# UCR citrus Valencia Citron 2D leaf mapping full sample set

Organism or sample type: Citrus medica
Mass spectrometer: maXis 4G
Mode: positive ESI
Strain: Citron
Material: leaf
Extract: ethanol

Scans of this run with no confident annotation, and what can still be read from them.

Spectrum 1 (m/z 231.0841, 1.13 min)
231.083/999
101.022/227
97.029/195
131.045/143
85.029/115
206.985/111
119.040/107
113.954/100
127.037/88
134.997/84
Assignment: No confident match or formula.

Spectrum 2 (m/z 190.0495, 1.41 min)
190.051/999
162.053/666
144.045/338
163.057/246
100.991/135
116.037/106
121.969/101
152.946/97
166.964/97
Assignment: Precursor loses CO to 162.053, CH2O2 to 144.045.

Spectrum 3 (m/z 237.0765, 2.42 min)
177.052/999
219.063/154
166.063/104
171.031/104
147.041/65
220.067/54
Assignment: Tentative formulas, best first: C6H14N4O4P+ (score 0.16, explains 91%).

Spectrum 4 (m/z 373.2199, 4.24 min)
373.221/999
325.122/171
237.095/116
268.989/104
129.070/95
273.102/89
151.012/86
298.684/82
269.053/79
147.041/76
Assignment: No annotation.

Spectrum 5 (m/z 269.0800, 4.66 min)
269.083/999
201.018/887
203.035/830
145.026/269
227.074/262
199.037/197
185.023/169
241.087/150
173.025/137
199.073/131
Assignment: Ion C16H13O4+, likely [M+H]+ of C16H12O4; structure open. Class: Coumarins and derivatives. Estimated probability 0.85.
Possible structures (probability): HY-N3480, C=C(C)C(O)COc1c2occc2cc2ccc(=O)oc12 as [M+H-H2O]+, p=0.14 | Heraclenol, CC(C)(O)C(O)COc1c2occc2cc2ccc(=O)oc12 as [M+H-2H2O]+, p=0.05 | Heraclenin, CC1(C)OC1COc1c2occc2cc2ccc(=O)oc12 as [M+H-H2O]+, p=0.03 | not listed, p=0.78
Annotated peaks: 269.083: C16H13O4+ precursor | 241.087: C15H13O3+ loss of CO | 203.035: C11H7O4+ loss of C5H6 | 199.073: C13H11O2+ loss of C3H2O2 | 199.037: C12H7O3+ loss of C4H6O

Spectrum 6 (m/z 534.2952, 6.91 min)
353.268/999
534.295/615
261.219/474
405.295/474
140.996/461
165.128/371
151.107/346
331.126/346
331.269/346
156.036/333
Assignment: Unknown.

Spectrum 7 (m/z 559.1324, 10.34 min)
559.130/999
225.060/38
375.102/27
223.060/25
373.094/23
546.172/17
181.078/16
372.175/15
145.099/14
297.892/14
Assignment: Not annotated.
